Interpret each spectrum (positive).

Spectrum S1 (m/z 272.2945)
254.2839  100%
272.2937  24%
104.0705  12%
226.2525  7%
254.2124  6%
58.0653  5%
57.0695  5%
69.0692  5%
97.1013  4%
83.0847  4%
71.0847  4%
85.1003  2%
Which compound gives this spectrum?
A weak lead: SPB 17:0;O, C17H37NO, [M+H]+. RT 821 s.
Fragment ions: 57.0695 C4H9+ | 58.0653 C3H8N+ | 69.0692 C5H9+ | 97.1013 C7H13+ loss of C10H25NO | 226.2525 C15H32N+ loss of C2H6O | 254.2839 C17H36N+ loss of H2O | 272.2937 C17H38NO+ precursor

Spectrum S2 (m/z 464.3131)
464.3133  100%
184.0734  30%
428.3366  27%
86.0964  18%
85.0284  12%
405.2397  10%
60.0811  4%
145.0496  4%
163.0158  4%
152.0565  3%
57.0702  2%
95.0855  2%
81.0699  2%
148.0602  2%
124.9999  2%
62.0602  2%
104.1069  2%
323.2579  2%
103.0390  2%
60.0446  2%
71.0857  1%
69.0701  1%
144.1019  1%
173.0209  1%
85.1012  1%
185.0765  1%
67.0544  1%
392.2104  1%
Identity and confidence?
Mass differences fit HCl to 428.3366, C3H9N to 405.2397. Low-mass fragments fit 148.0602 C5H10NO4+, 145.0496 C6H9O4+, 104.1069 C5H14NO+, 103.0390 C4H7O3+, 95.0855 C7H11+, 86.0964 C5H12N+, 85.0284 C4H5O2+, 81.0699 C6H9+, 62.0602 C2H8NO+, 60.0811 C3H10N+, 60.0446 C2H6NO+, 57.0702 C4H9+. Often a marker: 85.0284 (the acylcarnitine marker); isomers are possible. Tentative formulas, best first: C24H47ClNO5+, score 0.10. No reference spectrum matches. RT 822 s.

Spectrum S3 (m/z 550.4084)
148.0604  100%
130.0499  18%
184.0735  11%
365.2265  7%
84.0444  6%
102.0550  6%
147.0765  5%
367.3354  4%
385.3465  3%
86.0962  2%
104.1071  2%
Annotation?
Low-mass fragments fit 148.0604 C5H10NO4+, 130.0499 C5H8NO3+, 102.0550 C4H8NO2+, 84.0444 C4H6NO+. Tentative formulas, best first: C32H56NO6+, score 0.48. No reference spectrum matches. RT 823 s.

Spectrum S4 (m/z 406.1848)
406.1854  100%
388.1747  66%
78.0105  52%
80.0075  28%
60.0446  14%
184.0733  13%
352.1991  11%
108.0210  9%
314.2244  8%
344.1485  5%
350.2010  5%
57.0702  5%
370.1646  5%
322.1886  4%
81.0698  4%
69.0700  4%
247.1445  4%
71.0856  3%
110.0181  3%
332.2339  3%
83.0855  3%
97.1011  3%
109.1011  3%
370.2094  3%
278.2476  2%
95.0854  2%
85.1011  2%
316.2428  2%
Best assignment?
Mass differences fit H2O to 388.1747. Low-mass fragments fit 81.0698 C6H9+, 71.0856 C5H11+, 69.0700 C5H9+, 60.0446 C2H6NO+, 57.0702 C4H9+. Formula: undetermined. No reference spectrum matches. RT 824 s.

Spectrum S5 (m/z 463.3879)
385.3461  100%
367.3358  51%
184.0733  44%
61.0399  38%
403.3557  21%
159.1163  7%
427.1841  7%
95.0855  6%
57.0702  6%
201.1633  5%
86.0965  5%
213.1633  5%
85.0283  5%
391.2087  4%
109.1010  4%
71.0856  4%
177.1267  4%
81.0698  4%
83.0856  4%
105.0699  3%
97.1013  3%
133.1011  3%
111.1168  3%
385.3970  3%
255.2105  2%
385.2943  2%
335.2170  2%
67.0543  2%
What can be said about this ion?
Low-mass fragments fit 159.1163 C12H15+, 95.0855 C7H11+, 86.0965 C5H12N+, 57.0702 C4H9+. Formula: undetermined. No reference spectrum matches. RT 824 s.

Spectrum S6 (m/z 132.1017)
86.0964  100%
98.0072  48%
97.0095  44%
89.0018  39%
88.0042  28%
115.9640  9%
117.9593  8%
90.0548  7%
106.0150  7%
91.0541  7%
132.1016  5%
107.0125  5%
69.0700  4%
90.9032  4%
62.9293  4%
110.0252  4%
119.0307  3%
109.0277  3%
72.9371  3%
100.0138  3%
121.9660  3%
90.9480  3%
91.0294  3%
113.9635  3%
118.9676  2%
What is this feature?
C6H14NO2+; most likely C6H13NO2 as [M+H]+. No structure assigned. Much of the strong signal is not assigned to this ion. RT 825 s.

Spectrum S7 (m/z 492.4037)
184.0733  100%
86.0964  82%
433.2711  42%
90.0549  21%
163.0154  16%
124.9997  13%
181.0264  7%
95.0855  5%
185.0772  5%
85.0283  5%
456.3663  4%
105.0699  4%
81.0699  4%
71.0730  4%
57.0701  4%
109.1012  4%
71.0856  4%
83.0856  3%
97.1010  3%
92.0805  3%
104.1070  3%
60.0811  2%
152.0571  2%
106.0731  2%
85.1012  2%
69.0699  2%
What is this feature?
Low-mass fragments fit 95.0855 C7H11+, 90.0549 C3H8NO2+, 86.0964 C5H12N+. Formula: undetermined. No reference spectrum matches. RT 829 s.

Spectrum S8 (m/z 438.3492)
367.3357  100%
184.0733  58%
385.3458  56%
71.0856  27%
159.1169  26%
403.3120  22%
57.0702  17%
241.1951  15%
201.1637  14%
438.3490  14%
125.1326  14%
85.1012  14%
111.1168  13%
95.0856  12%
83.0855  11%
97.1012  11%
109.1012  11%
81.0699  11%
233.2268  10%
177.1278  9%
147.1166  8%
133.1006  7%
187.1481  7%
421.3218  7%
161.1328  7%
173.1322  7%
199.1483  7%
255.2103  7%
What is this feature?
Mass differences fit H2O + NH3 to 403.3120. Low-mass fragments fit 173.1322 C13H17+, 161.1328 C12H17+, 159.1169 C12H15+, 147.1166 C11H15+, 133.1006 C10H13+, 125.1326 C9H17+, 111.1168 C8H15+, 109.1012 C8H13+, 97.1012 C7H13+, 95.0856 C7H11+, 85.1012 C6H13+, 83.0855 C6H11+, 81.0699 C6H9+, 71.0856 C5H11+, 57.0702 C4H9+. Formula: undetermined. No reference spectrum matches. RT 832 s.

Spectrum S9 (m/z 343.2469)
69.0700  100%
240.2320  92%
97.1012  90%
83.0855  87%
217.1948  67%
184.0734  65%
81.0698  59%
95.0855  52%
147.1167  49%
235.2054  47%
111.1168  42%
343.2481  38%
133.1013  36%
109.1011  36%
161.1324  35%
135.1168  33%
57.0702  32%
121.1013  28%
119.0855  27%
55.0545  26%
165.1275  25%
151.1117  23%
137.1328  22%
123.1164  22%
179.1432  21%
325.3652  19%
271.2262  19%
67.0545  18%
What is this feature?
Low-mass fragments fit 165.1275 C11H17O+, 161.1324 C12H17+, 151.1117 C10H15O+, 147.1167 C11H15+, 137.1328 C10H17+, 135.1168 C10H15+, 133.1013 C10H13+, 123.1164 C9H15+, 121.1013 C9H13+, 119.0855 C9H11+, 111.1168 C8H15+, 109.1011 C8H13+, 97.1012 C7H13+, 95.0855 C7H11+, 83.0855 C6H11+, 81.0698 C6H9+, 69.0700 C5H9+, 67.0545 C5H7+, 57.0702 C4H9+, 55.0545 C4H7+. Formula: undetermined. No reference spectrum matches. RT 834 s.

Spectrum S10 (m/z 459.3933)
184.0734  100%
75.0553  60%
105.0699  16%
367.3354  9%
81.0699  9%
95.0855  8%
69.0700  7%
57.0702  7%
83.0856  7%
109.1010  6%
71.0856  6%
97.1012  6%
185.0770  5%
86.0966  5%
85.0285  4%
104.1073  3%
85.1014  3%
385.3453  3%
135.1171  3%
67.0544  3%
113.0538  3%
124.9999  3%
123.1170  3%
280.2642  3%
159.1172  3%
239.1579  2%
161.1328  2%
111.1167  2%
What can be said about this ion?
Low-mass fragments fit 109.1010 C8H13+, 105.0699 C8H9+, 97.1012 C7H13+, 95.0855 C7H11+, 83.0856 C6H11+, 81.0699 C6H9+, 75.0553 C2H7N2O+, 71.0856 C5H11+, 69.0700 C5H9+, 57.0702 C4H9+. Formula: undetermined. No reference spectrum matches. RT 835 s.

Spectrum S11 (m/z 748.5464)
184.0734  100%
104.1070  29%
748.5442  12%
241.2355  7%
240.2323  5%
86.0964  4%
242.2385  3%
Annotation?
A weak lead: PS O-34:1, C40H78NO9P, [M+H]+. RT 844 s.
Fragment ions: 86.0964 C5H12N+ | 104.1070 C5H14NO+ | 184.0734 C5H15NO4P+ | 240.2323 C15H30NO+ | 748.5442 C40H79NO9P+ precursor

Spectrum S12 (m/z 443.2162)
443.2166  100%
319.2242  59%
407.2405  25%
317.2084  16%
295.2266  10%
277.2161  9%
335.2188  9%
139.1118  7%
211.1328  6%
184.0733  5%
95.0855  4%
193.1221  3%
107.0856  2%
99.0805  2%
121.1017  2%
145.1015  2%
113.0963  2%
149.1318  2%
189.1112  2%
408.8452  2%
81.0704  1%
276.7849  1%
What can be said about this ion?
Mass differences fit HCl to 407.2405. Low-mass fragments fit 139.1118 C9H15O+, 95.0855 C7H11+. Formula: undetermined. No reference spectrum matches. RT 856 s.

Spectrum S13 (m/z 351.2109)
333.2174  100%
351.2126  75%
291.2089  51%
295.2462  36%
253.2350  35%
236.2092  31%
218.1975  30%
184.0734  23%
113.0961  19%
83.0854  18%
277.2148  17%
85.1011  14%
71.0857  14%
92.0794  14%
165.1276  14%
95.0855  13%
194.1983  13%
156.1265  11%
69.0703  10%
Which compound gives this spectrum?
Mass differences fit H3PO4 to 253.2350. Low-mass fragments fit 165.1276 C11H17O+, 113.0961 C7H13O+, 95.0855 C7H11+, 85.1011 C6H13+, 83.0854 C6H11+, 71.0857 C5H11+, 69.0703 C5H9+. Formula: undetermined. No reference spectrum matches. RT 858 s.

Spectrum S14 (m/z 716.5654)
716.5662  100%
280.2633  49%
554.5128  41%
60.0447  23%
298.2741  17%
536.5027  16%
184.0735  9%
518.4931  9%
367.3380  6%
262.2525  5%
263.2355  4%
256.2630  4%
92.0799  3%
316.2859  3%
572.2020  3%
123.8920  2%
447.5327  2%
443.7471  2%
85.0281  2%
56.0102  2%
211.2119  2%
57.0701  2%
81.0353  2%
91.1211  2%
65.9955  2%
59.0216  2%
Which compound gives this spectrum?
A weak lead: HexCer 34:1;O3, C40H77NO9, [M+H]+. RT 861 s.
Fragment ions: 57.0701 C4H9+ | 60.0447 C2H6NO+ | 85.0281 C4H5O2+ | 184.0735 C9H12O4+• | 256.2630 C16H34NO+ | 262.2525 C18H32N+ | 280.2633 C18H34NO+ | 298.2741 C18H36NO2+ | 518.4931 C34H64NO2+ loss of C6H14O7 | 536.5027 C34H66NO3+ loss of C6H12O6 | 554.5128 C34H68NO4+ loss of C6H10O5 | 716.5662 C40H78NO9+ precursor

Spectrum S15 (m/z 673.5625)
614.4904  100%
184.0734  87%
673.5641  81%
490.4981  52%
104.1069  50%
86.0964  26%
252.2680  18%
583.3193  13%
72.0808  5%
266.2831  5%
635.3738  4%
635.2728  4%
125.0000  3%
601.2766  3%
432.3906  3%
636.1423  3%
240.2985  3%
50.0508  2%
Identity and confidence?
Probably SM 33:0;O2, C38H79N2O6P, as [M+H-H2O]+. RT 869 s.
Fragment ions: 72.0808 C4H10N+ | 86.0964 C5H12N+ | 104.1069 C5H14NO+ | 184.0734 C5H15NO4P+ | 252.2680 C17H34N+ | 490.4981 C33H64NO+ loss of C5H14NO4P | 614.4904 C35H69NO5P+ loss of C3H9N | 673.5641 C38H78N2O5P+ precursor

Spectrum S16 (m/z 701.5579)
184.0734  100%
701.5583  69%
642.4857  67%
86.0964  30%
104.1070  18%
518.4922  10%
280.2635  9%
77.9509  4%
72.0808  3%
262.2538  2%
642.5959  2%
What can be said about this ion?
Probably SM 34:2;O2, C39H77N2O6P, as [M+H]+. RT 875 s.
Fragment ions: 86.0964 C5H12N+ | 104.1070 C5H14NO+ | 184.0734 C5H15NO4P+ | 280.2635 C18H34NO+ | 518.4922 C34H64NO2+ loss of C5H14NO4P | 642.4857 C36H69NO6P+ loss of C3H9N | 701.5583 C39H78N2O6P+ precursor

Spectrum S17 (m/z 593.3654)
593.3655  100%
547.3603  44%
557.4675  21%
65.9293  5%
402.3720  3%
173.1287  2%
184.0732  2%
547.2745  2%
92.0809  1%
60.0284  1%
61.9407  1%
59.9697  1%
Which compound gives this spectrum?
Best ion formula, uncertain: C28H58KO10+. This ion alone may not settle the call. RT 876 s.
Fragment ions: 547.3603 C27H56KO8+ loss of CH2O2 | 593.3655 C28H58KO10+ precursor

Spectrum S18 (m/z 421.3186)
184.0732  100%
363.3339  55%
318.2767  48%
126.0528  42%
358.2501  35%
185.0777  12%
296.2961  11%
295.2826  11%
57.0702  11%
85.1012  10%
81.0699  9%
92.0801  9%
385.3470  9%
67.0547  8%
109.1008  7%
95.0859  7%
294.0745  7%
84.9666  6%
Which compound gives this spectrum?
Low-mass fragments fit 109.1008 C8H13+, 95.0859 C7H11+, 85.1012 C6H13+, 81.0699 C6H9+, 67.0547 C5H7+, 57.0702 C4H9+. Formula: undetermined. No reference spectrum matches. RT 876 s.

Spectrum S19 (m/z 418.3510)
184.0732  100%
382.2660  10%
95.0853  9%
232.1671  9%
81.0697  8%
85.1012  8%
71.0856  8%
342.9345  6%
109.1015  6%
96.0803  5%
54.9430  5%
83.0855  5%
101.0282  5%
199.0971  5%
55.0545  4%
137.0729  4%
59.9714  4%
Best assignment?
Low-mass fragments fit 109.1015 C8H13+, 96.0803 C6H10N+, 95.0853 C7H11+, 85.1012 C6H13+, 83.0855 C6H11+, 81.0697 C6H9+, 71.0856 C5H11+. Formula: undetermined. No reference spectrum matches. RT 889 s.

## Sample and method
Source: Homo sapiens
Run details: material: vaginal fluid; method: LC-MS/MS positive, data-dependent MS2 setting IE0
Study: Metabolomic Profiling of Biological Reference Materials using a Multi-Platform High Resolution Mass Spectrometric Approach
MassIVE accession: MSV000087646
